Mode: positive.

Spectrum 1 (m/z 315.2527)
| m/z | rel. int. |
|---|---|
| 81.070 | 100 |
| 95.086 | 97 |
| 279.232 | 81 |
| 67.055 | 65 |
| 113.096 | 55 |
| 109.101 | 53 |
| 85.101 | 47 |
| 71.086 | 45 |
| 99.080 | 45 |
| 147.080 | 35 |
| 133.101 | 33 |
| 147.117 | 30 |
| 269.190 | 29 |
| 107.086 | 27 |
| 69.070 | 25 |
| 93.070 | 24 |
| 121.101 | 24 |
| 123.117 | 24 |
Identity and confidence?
Likely formula C18H34O4 ([M+H]+, ion C18H35O4+). Likely class: Fatty Acyls. (p = 0.92). Retention time: 290 s.
Fragment ions: m/z 67.055 C5H7+; m/z 69.070 C5H9+; m/z 71.086 C5H11+; m/z 81.070 C6H9+; m/z 85.101 C6H13+; m/z 93.070 C7H9+; m/z 95.086 C7H11+; m/z 99.080 C6H11O+; m/z 107.086 C8H11+; m/z 109.101 C8H13+; m/z 113.096 C7H13O+; m/z 121.101 C9H13+; m/z 123.117 C9H15+; m/z 133.101 C10H13+; m/z 147.080 C10H11O+; m/z 147.117 C11H15+; m/z 279.232 C18H31O2+

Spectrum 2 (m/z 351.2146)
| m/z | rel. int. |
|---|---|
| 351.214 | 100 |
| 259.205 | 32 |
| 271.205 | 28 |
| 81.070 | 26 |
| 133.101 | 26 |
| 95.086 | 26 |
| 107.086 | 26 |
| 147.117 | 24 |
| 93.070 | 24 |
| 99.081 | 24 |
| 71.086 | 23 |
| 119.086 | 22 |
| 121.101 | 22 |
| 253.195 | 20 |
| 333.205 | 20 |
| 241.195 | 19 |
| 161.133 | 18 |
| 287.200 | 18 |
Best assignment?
Tentative composition C20H31O5+. (p = 0.83). Retention time: 293 s.
Fragment ions: m/z 71.086 C5H11+; m/z 81.070 C6H9+; m/z 93.070 C7H9+; m/z 95.086 C7H11+; m/z 99.081 C6H11O+; m/z 107.086 C8H11+; m/z 119.086 C9H11+; m/z 121.101 C9H13+; m/z 133.101 C10H13+; m/z 147.117 C11H15+; m/z 161.133 C12H17+; m/z 241.195 C18H25+; m/z 253.195 C19H25+; m/z 259.205 C18H27O+; m/z 271.205 C19H27O+; m/z 287.200 C19H27O2+; m/z 333.205 C20H29O4+; m/z 351.214 C20H31O5+ precursor

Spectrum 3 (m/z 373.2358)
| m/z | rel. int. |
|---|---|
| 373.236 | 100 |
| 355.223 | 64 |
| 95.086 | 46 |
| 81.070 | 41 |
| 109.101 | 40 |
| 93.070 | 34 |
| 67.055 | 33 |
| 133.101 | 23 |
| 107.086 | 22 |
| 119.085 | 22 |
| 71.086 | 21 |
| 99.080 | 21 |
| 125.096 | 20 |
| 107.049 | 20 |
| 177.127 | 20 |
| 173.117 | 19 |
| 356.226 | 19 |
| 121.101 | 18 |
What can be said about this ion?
Likely formula C21H34O4 ([M+Na]+, ion C21H34NaO4+). This scan alone may not settle the call. (p = 0.86). Retention time: 295 s.
Fragment ions: m/z 67.055 C5H7+; m/z 71.086 C5H11+; m/z 81.070 C6H9+; m/z 93.070 C7H9+; m/z 95.086 C7H11+; m/z 99.080 C6H11O+; m/z 107.049 C7H7O+; m/z 107.086 C8H11+; m/z 109.101 C8H13+; m/z 119.085 C9H11+; m/z 121.101 C9H13+; m/z 125.096 C8H13O+; m/z 133.101 C10H13+; m/z 173.117 C9H17O3+; m/z 177.127 C12H17O+; m/z 355.223 C21H32NaO3+; m/z 373.236 C21H34NaO4+ precursor

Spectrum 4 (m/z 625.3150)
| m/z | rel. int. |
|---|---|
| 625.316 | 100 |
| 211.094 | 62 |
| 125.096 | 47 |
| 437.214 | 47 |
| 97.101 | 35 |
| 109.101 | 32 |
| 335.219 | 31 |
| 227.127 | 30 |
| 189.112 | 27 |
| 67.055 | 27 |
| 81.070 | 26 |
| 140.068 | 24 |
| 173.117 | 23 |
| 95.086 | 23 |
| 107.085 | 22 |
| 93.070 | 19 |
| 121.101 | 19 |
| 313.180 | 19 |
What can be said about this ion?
Tentative composition C30H50NaO12+. Retention time: 291 s.
Fragment ions: m/z 67.055 C5H7+; m/z 81.070 C6H9+; m/z 93.070 C7H9+; m/z 95.086 C7H11+; m/z 97.101 C7H13+; m/z 107.085 C8H11+; m/z 109.101 C8H13+; m/z 121.101 C9H13+; m/z 125.096 C8H13O+; m/z 173.117 C9H17O3+; m/z 189.112 C9H17O4+; m/z 211.094 C9H16NaO4+; m/z 227.127 C12H19O4+; m/z 313.180 C20H25O3+; m/z 335.219 C18H32NaO4+; m/z 437.214 C21H34NaO8+; m/z 625.316 C30H50NaO12+ precursor

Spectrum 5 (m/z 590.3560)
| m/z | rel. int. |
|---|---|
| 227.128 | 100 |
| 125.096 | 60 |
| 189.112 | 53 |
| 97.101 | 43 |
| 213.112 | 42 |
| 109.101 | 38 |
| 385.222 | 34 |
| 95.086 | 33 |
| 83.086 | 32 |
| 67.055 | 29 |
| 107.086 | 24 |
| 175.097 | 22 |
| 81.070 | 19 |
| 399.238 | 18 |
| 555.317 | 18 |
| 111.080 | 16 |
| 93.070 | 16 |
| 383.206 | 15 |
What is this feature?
Small ions: 109.101 C8H13+, 107.086 C8H11+, 97.101 C7H13+, 95.086 C7H11+, 93.070 C7H9+, 83.086 C6H11+, 81.070 C6H9+, 67.055 C5H7+. Candidate ion formulas, none certain: C29H52NO11+ (score 0.11, explains 100%). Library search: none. Retention time: 296 s.

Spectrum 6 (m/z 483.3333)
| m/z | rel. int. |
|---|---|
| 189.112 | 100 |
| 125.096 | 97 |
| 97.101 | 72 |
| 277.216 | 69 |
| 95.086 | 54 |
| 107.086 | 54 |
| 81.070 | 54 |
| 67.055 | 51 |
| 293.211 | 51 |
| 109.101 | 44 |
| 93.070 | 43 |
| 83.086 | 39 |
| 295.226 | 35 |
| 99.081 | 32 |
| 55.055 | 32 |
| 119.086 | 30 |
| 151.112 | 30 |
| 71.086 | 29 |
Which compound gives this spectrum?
Small ions: 151.112 C10H15O+, 119.086 C9H11+, 109.101 C8H13+, 107.086 C8H11+, 99.081 C6H11O+, 97.101 C7H13+, 95.086 C7H11+, 93.070 C7H9+, 83.086 C6H11+, 81.070 C6H9+, 71.086 C5H11+, 67.055 C5H7+, 55.055 C4H7+. Candidate ion formulas, none certain: C27H47O7+ (score 0.31, explains 96%). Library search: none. Retention time: 296 s.

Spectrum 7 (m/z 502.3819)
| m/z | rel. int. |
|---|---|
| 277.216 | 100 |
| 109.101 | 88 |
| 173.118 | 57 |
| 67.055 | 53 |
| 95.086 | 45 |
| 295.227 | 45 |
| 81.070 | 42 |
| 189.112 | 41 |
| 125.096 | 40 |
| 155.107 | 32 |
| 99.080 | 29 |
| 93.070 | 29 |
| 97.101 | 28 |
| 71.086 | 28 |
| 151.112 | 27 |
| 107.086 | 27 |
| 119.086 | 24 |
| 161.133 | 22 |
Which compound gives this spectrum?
Small ions: 173.118 C9H17O3+, 161.133 C12H17+, 119.086 C9H11+, 109.101 C8H13+, 107.086 C8H11+, 97.101 C7H13+, 95.086 C7H11+, 93.070 C7H9+, 81.070 C6H9+, 71.086 C5H11+, 67.055 C5H7+. Formula: undetermined. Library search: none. Retention time: 299 s.

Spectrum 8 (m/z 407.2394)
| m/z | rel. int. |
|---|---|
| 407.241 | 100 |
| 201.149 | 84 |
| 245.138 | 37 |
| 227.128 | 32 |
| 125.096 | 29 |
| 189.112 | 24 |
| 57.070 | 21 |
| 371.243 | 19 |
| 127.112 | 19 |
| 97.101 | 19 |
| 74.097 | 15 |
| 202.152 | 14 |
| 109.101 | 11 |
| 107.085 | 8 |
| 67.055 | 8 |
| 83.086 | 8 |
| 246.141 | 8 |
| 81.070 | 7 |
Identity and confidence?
Likely formula C21H36O6 ([M+Na]+, ion C21H36NaO6+). This scan alone may not settle the call. (p = 0.74). Retention time: 298 s.
Fragment ions: m/z 57.070 C4H9+; m/z 67.055 C5H7+; m/z 81.070 C6H9+; m/z 83.086 C6H11+; m/z 97.101 C7H13+; m/z 107.085 C8H11+; m/z 109.101 C8H13+; m/z 125.096 C8H13O+; m/z 127.112 C8H15O+; m/z 189.112 C9H17O4+; m/z 201.149 C11H21O3+; m/z 227.128 C12H19O4+; m/z 245.138 C12H21O5+; m/z 371.243 C20H35O6+; m/z 407.241 C21H36NaO6+ precursor

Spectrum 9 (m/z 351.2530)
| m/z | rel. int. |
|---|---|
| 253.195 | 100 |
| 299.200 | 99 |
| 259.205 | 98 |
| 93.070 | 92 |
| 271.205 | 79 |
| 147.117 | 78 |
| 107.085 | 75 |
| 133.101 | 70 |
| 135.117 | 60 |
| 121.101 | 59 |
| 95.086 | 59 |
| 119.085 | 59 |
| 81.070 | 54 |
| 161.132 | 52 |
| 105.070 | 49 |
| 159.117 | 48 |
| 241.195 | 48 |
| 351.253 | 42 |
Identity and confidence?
Likely formula C21H34O4 ([M+H]+, ion C21H35O4+). (p = 0.84). Retention time: 289 s.
Fragment ions: m/z 81.070 C6H9+; m/z 93.070 C7H9+; m/z 95.086 C7H11+; m/z 105.070 C8H9+; m/z 107.085 C8H11+; m/z 119.085 C9H11+; m/z 121.101 C9H13+; m/z 133.101 C10H13+; m/z 135.117 C10H15+; m/z 147.117 C11H15+; m/z 159.117 C12H15+; m/z 161.132 C12H17+; m/z 241.195 C18H25+; m/z 253.195 C19H25+; m/z 259.205 C18H27O+; m/z 271.205 C19H27O+; m/z 299.200 C20H27O2+; m/z 351.253 C21H35O4+ precursor

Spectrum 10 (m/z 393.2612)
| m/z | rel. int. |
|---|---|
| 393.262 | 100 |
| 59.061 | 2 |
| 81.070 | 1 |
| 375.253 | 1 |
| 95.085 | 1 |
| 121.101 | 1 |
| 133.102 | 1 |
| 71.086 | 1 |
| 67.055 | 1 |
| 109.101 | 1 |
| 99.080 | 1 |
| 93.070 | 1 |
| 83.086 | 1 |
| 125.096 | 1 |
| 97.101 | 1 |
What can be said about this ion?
Tentative composition C23H37O5+. This scan alone may not settle the call. (p = 0.74). Retention time: 300 s.
Fragment ions: m/z 67.055 C5H7+; m/z 71.086 C5H11+; m/z 81.070 C6H9+; m/z 83.086 C6H11+; m/z 93.070 C7H9+; m/z 95.085 C7H11+; m/z 97.101 C7H13+; m/z 99.080 C6H11O+; m/z 109.101 C8H13+; m/z 121.101 C9H13+; m/z 125.096 C8H13O+; m/z 133.102 C10H13+; m/z 375.253 C23H35O4+; m/z 393.262 C23H37O5+ precursor

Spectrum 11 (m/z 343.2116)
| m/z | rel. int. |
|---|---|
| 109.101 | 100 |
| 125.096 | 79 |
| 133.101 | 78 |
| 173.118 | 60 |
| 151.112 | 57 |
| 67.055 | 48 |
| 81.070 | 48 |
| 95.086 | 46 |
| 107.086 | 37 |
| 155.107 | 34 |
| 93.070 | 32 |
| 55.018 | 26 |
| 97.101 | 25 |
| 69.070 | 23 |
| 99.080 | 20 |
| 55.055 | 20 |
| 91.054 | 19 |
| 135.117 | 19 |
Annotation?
Likely formula C18H30O6 ([M+H]+, ion C18H31O6+). (p = 0.90). Retention time: 298 s.
Fragment ions: m/z 55.018 C3H3O+; m/z 55.055 C4H7+; m/z 67.055 C5H7+; m/z 69.070 C5H9+; m/z 81.070 C6H9+; m/z 91.054 C7H7+; m/z 93.070 C7H9+; m/z 95.086 C7H11+; m/z 97.101 C7H13+; m/z 99.080 C6H11O+; m/z 107.086 C8H11+; m/z 109.101 C8H13+; m/z 125.096 C8H13O+; m/z 133.101 C10H13+; m/z 135.117 C10H15+; m/z 151.112 C10H15O+; m/z 155.107 C9H15O2+; m/z 173.118 C9H17O3+

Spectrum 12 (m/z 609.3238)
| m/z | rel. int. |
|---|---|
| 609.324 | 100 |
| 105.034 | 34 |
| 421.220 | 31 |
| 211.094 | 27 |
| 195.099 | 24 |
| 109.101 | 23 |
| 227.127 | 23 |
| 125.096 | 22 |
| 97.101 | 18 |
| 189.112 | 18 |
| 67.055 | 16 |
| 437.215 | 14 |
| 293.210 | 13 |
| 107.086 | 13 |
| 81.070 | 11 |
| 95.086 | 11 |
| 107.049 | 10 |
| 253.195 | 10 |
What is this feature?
Tentative composition C30H50NaO11+. Retention time: 301 s.
Fragment ions: m/z 67.055 C5H7+; m/z 81.070 C6H9+; m/z 95.086 C7H11+; m/z 97.101 C7H13+; m/z 105.034 C7H5O+; m/z 107.049 C7H7O+; m/z 107.086 C8H11+; m/z 109.101 C8H13+; m/z 125.096 C8H13O+; m/z 189.112 C9H17O4+; m/z 195.099 C9H16NaO3+; m/z 211.094 C9H16NaO4+; m/z 227.127 C12H19O4+; m/z 253.195 C19H25+; m/z 609.324 C30H50NaO11+ precursor

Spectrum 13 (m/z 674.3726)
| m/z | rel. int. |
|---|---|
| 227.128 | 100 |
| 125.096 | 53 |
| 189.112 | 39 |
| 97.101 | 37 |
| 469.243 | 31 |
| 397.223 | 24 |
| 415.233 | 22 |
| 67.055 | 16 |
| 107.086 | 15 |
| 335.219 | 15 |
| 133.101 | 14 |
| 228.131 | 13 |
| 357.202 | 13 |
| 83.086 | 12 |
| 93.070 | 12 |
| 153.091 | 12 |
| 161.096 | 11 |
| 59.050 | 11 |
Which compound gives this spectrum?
Small ions: 133.101 C10H13+, 107.086 C8H11+, 97.101 C7H13+, 93.070 C7H9+, 83.086 C6H11+, 67.055 C5H7+, 59.050 C3H7O+. Formula: undetermined. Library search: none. Retention time: 295 s.

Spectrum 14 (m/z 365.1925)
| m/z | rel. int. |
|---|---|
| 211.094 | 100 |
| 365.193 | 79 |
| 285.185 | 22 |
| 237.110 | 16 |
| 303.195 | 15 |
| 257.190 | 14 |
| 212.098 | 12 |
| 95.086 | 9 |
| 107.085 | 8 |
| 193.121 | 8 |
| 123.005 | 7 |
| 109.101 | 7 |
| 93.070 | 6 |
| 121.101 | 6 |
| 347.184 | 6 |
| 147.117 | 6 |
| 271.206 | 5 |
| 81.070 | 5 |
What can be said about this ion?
Tentative composition C18H30NaO6+. This scan alone may not settle the call. (p = 0.67). Retention time: 289 s.
Fragment ions: m/z 81.070 C6H9+; m/z 93.070 C7H9+; m/z 95.086 C7H11+; m/z 107.085 C8H11+; m/z 109.101 C8H13+; m/z 121.101 C9H13+; m/z 123.005 C4H4NaO3+; m/z 147.117 C11H15+; m/z 193.121 C12H17O2+; m/z 211.094 C9H16NaO4+; m/z 237.110 C11H18NaO4+; m/z 347.184 C18H28NaO5+; m/z 365.193 C18H30NaO6+ precursor

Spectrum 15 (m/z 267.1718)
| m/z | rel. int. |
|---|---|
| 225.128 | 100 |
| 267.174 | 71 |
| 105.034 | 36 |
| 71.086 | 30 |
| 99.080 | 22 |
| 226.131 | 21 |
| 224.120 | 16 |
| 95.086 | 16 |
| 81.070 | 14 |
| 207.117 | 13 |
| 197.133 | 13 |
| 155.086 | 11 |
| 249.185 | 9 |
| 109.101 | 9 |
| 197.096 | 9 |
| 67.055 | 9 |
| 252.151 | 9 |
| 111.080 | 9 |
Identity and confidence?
Tentative composition C19H23O+. (p = 0.60). Retention time: 299 s.
Fragment ions: m/z 67.055 C5H7+; m/z 71.086 C5H11+; m/z 81.070 C6H9+; m/z 95.086 C7H11+; m/z 99.080 C6H11O+; m/z 105.034 C7H5O+; m/z 109.101 C8H13+; m/z 111.080 C7H11O+; m/z 155.086 C12H11+; m/z 197.096 C14H13O+; m/z 197.133 C15H17+; m/z 207.117 C16H15+; m/z 224.120 C16H16O+•; m/z 225.128 C16H17O+; m/z 267.174 C19H23O+ precursor

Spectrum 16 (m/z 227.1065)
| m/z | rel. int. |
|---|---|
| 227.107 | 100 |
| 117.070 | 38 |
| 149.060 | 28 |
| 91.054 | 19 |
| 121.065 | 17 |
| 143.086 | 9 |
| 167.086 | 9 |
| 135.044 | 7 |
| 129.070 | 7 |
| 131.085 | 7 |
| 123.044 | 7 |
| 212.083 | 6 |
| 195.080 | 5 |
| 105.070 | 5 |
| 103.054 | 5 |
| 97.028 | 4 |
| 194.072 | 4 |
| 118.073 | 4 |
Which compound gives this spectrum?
[M+H]+ of C15H14O2; best candidate, uncertain: Pinosylvin methyl ether, COc1cc(O)cc(C=Cc2ccccc2)c1. Likely class: Stilbenes. (p = 0.65). Retention time: 288 s.
Possible structures for C15H14O2 [M+H]+ (probability): 0.65 Pinosylvin methyl ether, COc1cc(O)cc(C=Cc2ccccc2)c1; 0.04 C=C1C(OC)=CC(=O)C1C=Cc1ccccc1; 0.03 5-methoxy-2-[(E)-2-phenylethenyl]phenol, COc1ccc(C=Cc2ccccc2)c(O)c1; 0.28 none of these
Fragment ions: m/z 91.054 C7H7+; m/z 97.028 C5H5O2+; m/z 103.054 C8H7+; m/z 105.070 C8H9+; m/z 117.070 C9H9+; m/z 121.065 C8H9O+; m/z 123.044 C7H7O2+; m/z 129.070 C10H9+; m/z 131.085 C10H11+; m/z 135.044 C8H7O2+; m/z 143.086 C11H11+; m/z 149.060 C9H9O2+; m/z 167.086 C13H11+; m/z 194.072 C14H10O+•; m/z 195.080 C14H11O+; m/z 212.083 C14H12O2+•; m/z 227.107 C15H15O2+ precursor

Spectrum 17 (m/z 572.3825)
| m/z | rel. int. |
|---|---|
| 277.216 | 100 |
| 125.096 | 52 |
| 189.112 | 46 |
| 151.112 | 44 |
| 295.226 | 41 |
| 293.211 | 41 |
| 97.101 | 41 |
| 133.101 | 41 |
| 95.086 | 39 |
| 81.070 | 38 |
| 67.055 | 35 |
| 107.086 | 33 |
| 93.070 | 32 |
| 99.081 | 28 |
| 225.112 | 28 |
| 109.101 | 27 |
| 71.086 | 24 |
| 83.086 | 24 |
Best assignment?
Small ions: 151.112 C10H15O+, 133.101 C10H13+, 109.101 C8H13+, 107.086 C8H11+, 97.101 C7H13+, 95.086 C7H11+, 93.070 C7H9+, 83.086 C6H11+, 81.070 C6H9+, 71.086 C5H11+, 67.055 C5H7+. Formula: undetermined. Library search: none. Retention time: 292 s.

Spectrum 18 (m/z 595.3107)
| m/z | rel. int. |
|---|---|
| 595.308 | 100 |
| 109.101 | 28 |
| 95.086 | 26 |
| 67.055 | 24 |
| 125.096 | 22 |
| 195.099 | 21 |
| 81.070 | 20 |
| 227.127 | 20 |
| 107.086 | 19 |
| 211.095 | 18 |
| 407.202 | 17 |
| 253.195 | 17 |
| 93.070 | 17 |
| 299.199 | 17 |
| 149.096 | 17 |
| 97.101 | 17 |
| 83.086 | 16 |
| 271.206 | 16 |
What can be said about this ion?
Tentative composition C31H47O11+. (p = 0.61). Retention time: 297 s.
Fragment ions: m/z 67.055 C5H7+; m/z 81.070 C6H9+; m/z 83.086 C6H11+; m/z 93.070 C7H9+; m/z 95.086 C7H11+; m/z 97.101 C7H13+; m/z 107.086 C8H11+; m/z 109.101 C8H13+; m/z 125.096 C8H13O+; m/z 149.096 C10H13O+; m/z 227.127 C12H19O4+; m/z 253.195 C19H25+; m/z 271.206 C19H27O+; m/z 595.308 C31H47O11+ precursor

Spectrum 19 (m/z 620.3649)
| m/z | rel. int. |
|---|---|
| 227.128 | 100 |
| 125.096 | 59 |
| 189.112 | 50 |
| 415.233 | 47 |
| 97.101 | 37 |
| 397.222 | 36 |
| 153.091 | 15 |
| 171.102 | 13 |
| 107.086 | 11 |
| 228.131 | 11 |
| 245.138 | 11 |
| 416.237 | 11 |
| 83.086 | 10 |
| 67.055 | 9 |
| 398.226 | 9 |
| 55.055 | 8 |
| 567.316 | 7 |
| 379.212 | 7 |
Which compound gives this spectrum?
Tentative composition C30H54NO12+. Retention time: 290 s.
Fragment ions: m/z 55.055 C4H7+; m/z 67.055 C5H7+; m/z 83.086 C6H11+; m/z 97.101 C7H13+; m/z 107.086 C8H11+; m/z 125.096 C8H13O+; m/z 153.091 C9H13O2+; m/z 171.102 C9H15O3+; m/z 189.112 C9H17O4+; m/z 227.128 C12H19O4+; m/z 245.138 C12H21O5+; m/z 397.222 C21H33O7+; m/z 415.233 C21H35O8+; m/z 567.316 C30H47O10+

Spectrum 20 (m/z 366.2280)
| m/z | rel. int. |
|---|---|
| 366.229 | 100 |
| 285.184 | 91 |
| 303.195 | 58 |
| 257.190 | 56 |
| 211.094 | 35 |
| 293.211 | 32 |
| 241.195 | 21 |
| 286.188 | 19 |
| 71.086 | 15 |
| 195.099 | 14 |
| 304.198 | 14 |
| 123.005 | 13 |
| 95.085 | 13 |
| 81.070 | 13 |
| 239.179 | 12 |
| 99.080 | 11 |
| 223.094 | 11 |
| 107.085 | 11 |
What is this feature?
Tentative composition C20H32NO5+. (p = 0.63). Retention time: 287 s.
Fragment ions: m/z 71.086 C5H11+; m/z 81.070 C6H9+; m/z 95.085 C7H11+; m/z 99.080 C6H11O+; m/z 107.085 C8H11+; m/z 239.179 C18H23+; m/z 241.195 C18H25+; m/z 257.190 C18H25O+; m/z 285.184 C19H25O2+; m/z 293.211 C18H29O3+; m/z 303.195 C19H27O3+; m/z 366.229 C20H32NO5+ precursor

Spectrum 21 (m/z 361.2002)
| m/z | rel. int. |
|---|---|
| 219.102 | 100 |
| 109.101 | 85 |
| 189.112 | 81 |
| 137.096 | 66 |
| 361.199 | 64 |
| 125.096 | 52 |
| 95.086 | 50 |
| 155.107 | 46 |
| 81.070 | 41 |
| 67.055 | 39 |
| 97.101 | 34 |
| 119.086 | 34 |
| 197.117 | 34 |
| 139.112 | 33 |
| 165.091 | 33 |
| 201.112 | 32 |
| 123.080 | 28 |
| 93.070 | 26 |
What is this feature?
Candidate ion formulas, none certain: C21H29O5+ (score 0.82, explains 100%). Under C21H29O5+: assigned ions: 219.102 C13H15O3+, 201.112 C10H17O4+, 197.117 C11H17O3+, 189.112 C9H17O4+, 165.091 C10H13O2+, 155.107 C9H15O2+, 139.112 C9H15O+, 137.096 C9H13O+, 125.096 C8H13O+, 123.080 C8H11O+, 119.086 C9H11+, 109.101 C8H13+, 97.101 C7H13+, 95.086 C7H11+, 93.070 C7H9+, 81.070 C6H9+, 67.055 C5H7+. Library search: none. Retention time: 294 s.

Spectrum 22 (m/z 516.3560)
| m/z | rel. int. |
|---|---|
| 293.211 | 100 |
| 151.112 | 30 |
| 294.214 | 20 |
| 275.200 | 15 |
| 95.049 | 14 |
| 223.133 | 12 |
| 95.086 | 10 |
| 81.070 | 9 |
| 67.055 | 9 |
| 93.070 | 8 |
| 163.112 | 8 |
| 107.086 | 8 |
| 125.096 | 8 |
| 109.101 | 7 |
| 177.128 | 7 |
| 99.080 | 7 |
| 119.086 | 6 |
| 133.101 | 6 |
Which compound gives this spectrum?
Tentative composition C27H50NO8+. (p = 0.54). Retention time: 295 s.
Fragment ions: m/z 67.055 C5H7+; m/z 81.070 C6H9+; m/z 93.070 C7H9+; m/z 95.049 C6H7O+; m/z 95.086 C7H11+; m/z 99.080 C6H11O+; m/z 107.086 C8H11+; m/z 109.101 C8H13+; m/z 119.086 C9H11+; m/z 125.096 C8H13O+; m/z 133.101 C10H13+; m/z 151.112 C10H15O+; m/z 163.112 C11H15O+; m/z 177.128 C12H17O+; m/z 223.133 C13H19O3+; m/z 275.200 C18H27O2+; m/z 293.211 C18H29O3+

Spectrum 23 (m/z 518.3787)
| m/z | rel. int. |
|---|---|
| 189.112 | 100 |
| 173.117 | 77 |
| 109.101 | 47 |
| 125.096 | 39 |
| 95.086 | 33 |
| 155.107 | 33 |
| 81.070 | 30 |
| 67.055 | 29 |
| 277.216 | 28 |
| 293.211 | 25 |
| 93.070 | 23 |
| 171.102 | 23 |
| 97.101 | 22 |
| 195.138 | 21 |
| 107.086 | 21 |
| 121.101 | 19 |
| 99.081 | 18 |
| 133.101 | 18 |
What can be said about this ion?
Small ions: 173.117 C9H17O3+, 155.107 C9H15O2+, 133.101 C10H13+, 121.101 C9H13+, 109.101 C8H13+, 107.086 C8H11+, 97.101 C7H13+, 95.086 C7H11+, 93.070 C7H9+, 81.070 C6H9+, 67.055 C5H7+. Formula: undetermined. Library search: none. Retention time: 299 s.

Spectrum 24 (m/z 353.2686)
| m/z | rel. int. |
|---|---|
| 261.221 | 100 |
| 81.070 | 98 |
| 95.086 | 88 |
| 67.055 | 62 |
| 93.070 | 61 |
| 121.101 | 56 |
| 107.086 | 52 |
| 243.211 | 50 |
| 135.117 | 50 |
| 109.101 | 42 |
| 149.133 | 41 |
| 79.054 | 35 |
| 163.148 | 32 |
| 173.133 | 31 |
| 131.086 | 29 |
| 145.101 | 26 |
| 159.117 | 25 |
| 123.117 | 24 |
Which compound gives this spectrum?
Tentatively the lipid MG 18:3 (C21H36O4, [M+H]+). (p = 0.57). Retention time: 301 s.
Fragment ions: m/z 67.055 C5H7+; m/z 79.054 C6H7+; m/z 81.070 C6H9+; m/z 93.070 C7H9+; m/z 95.086 C7H11+; m/z 107.086 C8H11+; m/z 109.101 C8H13+; m/z 121.101 C9H13+; m/z 123.117 C9H15+; m/z 131.086 C10H11+; m/z 135.117 C10H15+; m/z 145.101 C11H13+; m/z 149.133 C11H17+; m/z 159.117 C12H15+; m/z 163.148 C12H19+; m/z 173.133 C13H17+; m/z 243.211 C18H27+; m/z 261.221 C18H29O+

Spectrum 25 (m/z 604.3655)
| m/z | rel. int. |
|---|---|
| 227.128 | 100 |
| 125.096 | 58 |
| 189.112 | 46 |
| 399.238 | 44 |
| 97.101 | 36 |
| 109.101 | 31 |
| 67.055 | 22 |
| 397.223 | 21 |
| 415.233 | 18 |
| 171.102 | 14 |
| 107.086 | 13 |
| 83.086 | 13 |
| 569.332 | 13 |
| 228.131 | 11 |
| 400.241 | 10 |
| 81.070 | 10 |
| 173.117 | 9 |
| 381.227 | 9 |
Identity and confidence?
Tentative composition C30H54NO11+. Retention time: 301 s.
Fragment ions: m/z 67.055 C5H7+; m/z 81.070 C6H9+; m/z 83.086 C6H11+; m/z 97.101 C7H13+; m/z 107.086 C8H11+; m/z 109.101 C8H13+; m/z 125.096 C8H13O+; m/z 171.102 C9H15O3+; m/z 173.117 C9H17O3+; m/z 189.112 C9H17O4+; m/z 227.128 C12H19O4+; m/z 381.227 C21H33O6+; m/z 397.223 C21H33O7+; m/z 399.238 C21H35O7+; m/z 415.233 C21H35O8+; m/z 569.332 C30H49O10+

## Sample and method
Species: Mus musculus
MS platform: Q Exactive
Preparation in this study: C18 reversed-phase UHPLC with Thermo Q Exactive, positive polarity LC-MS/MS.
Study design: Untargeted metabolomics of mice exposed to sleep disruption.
Strain: C57BL/6N
Treatment: sleep disruption (group not specified)
Method: C18 reversed-phase UHPLC, positive mode, Q Exactive
Dataset: ONR MouseStudy
